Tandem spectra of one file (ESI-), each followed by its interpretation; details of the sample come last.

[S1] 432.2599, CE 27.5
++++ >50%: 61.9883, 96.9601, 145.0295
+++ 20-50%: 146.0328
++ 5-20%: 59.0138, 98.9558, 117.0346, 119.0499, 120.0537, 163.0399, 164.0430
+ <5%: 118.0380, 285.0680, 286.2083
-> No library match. No formula scored well. Fragments with one fitting formula: 119.0499 C8H7O-, 59.0138 C2H3O2-.

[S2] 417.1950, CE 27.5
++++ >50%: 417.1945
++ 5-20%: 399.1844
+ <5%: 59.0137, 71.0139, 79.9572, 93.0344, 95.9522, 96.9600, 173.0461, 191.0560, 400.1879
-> Ion C20H33O7S-, likely [M-H]- of C20H34O7S; structure open.
Assigned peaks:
59.0137 C2H3O2-
71.0139 C3H3O2-
93.0344 C6H5O-
96.9600 HO4S-
173.0461 C7H9O5-
191.0560 C7H11O6-
399.1844 C20H31O6S- loss of H2O
417.1945 precursor

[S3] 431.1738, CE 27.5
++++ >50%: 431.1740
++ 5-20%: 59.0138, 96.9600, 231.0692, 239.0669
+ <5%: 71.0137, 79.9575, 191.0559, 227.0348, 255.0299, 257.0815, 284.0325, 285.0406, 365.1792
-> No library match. No formula scored well. Fragments with one fitting formula: 71.0137 C3H3O2-, 59.0138 C2H3O2-.

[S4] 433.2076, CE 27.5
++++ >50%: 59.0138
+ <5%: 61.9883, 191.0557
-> Tentative composition C20H33O10-.
Assigned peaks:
59.0138 C2H3O2-
191.0557 C7H11O6-

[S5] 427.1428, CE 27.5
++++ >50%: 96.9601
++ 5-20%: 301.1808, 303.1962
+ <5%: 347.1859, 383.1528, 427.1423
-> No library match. Formula candidates: C20H27O8S- (score 0.73, explains 96%). If right, neutral C20H28O8S, [M-H]-. If C20H27O8S-: peaks explained: 303.1962 C19H27O3-, 301.1808 C19H25O3-, 96.9601 HO4S-.

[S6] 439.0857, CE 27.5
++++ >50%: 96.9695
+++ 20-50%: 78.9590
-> Tentative composition C12H24O15P-.
Assigned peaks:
78.9590 O3P-
96.9695 H2O4P-

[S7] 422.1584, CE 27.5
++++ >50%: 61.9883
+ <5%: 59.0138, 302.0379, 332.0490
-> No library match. Formula candidates: C20H28N3O3S2- (score 0.11, explains 68%).

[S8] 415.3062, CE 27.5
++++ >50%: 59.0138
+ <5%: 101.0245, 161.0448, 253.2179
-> Ion C23H43O6-, likely [M-H]- of C23H44O6; structure open.
Assigned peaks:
59.0138 C2H3O2-
253.2179 C16H29O2- loss of C7H14O4

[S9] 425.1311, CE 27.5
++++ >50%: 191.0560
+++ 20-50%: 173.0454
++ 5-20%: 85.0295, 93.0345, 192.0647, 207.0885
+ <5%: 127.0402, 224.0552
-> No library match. Formula candidates: C17H29O8S2- (score 0.50, explains 100%); C17H21N4O9- (score 0.32, explains 97%); C16H25O13- (score 0.18, explains 92%). Fragments with one fitting formula: 93.0345 C6H5O-, 85.0295 C4H5O2-.

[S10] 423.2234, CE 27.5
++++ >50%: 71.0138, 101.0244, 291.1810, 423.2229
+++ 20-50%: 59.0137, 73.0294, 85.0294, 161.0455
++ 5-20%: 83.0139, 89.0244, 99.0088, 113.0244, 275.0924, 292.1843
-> [M-H]- of C19H36O10; a weak lead is CCCCCCCCOC1OC(COC2OCC(O)C(O)C2O)C(O)C(O)C1O or something close to it.
Assigned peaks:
59.0137 C2H3O2-
71.0138 C3H3O2-
73.0294 C3H5O2-
83.0139 C4H3O2-
85.0294 C4H5O2-
89.0244 C3H5O3-
99.0088 C4H3O3-
101.0244 C4H5O3-
113.0244 C5H5O3-
161.0455 C6H9O5-
291.1810 C14H27O6- loss of C5H8O4
423.2229 precursor

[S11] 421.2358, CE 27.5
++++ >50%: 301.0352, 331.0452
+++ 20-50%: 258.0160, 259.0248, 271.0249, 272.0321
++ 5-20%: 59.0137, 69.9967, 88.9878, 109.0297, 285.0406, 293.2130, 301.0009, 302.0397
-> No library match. No formula scored well. Fragments with one fitting formula: 109.0297 C6H5O2-, 59.0137 C2H3O2-.

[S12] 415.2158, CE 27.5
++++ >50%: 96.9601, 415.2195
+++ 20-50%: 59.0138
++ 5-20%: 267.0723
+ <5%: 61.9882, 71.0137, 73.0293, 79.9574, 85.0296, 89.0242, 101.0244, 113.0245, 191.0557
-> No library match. Formula candidates: C21H35O6S- (score 0.47, explains 84%). Fragments with one fitting formula: 71.0137 C3H3O2-, 59.0138 C2H3O2-.

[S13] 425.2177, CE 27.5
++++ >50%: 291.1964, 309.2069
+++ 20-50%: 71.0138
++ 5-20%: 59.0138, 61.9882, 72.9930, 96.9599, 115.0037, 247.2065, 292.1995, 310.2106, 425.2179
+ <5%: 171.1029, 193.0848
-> Ion C22H33O8-, likely [M-H]- of C22H34O8; structure open.
Assigned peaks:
59.0138 C2H3O2-
71.0138 C3H3O2-
72.9930 C2HO3-
115.0037 C4H3O4-
247.2065 C17H27O- loss of C5H6O7
291.1964 C18H27O3- loss of C4H6O5
309.2069 C18H29O4- loss of C4H4O4
425.2179 precursor

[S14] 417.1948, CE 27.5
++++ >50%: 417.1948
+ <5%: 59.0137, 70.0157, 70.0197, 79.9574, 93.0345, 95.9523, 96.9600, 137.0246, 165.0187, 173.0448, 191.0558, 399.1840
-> Tentative composition C20H33O7S-.
Assigned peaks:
59.0137 C2H3O2-
93.0345 C6H5O-
96.9600 HO4S-
137.0246 C7H5O3-
165.0187 C8H5O4-
191.0558 C7H11O6-
417.1948 precursor

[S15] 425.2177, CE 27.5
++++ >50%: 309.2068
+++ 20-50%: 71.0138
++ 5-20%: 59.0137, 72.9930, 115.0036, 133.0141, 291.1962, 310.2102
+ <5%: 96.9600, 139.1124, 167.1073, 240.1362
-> Ion C22H33O8-, likely [M-H]- of C22H34O8; structure open.
Assigned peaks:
59.0137 C2H3O2-
71.0138 C3H3O2-
72.9930 C2HO3-
115.0036 C4H3O4-
133.0141 C4H5O5-
291.1962 C18H27O3- loss of C4H6O5
309.2068 C18H29O4- loss of C4H4O4

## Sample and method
Organism listed for the study: Coffea arabica
MS platform: Q Exactive
Dataset: Reference metabolome of Coffea arabica, several tissues, redundant spectra removed
